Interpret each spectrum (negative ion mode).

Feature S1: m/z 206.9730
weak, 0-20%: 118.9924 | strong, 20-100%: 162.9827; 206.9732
Reads as inorganic or metal-containing ion. This scan alone may not settle the call. (p = 0.78). tR 3.3 min. CE 25.

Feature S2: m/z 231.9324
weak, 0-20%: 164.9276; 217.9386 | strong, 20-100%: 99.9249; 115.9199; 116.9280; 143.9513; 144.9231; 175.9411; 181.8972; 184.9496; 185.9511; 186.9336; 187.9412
Reads as inorganic or metal-containing ion. (p = 0.80). tR 3.3 min. CE 25.

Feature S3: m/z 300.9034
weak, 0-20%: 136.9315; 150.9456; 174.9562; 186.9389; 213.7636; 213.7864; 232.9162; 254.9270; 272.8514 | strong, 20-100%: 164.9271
Reads as inorganic or metal-containing ion. (p = 0.80). tR 3.3 min. CE 25.

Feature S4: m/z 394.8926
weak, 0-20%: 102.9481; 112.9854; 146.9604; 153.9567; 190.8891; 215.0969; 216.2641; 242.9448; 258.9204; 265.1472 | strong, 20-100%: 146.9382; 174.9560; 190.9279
Reads as inorganic or metal-containing ion. (p = 0.80). tR 3.3 min. CE 25.

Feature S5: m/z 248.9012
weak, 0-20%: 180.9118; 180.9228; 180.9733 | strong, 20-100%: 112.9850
Reads as inorganic or metal-containing ion. (p = 0.80) The spectrum may be mixed. tR 3.3 min. CE 25.

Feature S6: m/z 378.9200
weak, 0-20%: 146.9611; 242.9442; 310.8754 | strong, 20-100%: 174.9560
Reads as inorganic or metal-containing ion. (p = 0.80). tR 3.3 min. CE 25.

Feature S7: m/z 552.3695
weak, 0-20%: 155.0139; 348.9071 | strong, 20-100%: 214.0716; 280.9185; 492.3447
Tentative composition C27H55NO8P-. tR 3.3 min. CE 25.

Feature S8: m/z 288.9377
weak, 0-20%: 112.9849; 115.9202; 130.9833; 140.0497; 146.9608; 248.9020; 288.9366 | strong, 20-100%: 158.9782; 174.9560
Reads as inorganic or metal-containing ion. (p = 0.80). tR 3.3 min. CE 25.

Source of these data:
Source: Homo sapiens
MS platform: ABI Sciex 6600 TripleTOF
Sample metadata: strain: PLC/PRF/5 (PLC) hepatocellular carcinoma cell line; genotype: wild type; material: Cultured cells; chromatography: HILIC; ACQUITY UPLC BEH Amide (100 x 2.1mm,1.7um)
Data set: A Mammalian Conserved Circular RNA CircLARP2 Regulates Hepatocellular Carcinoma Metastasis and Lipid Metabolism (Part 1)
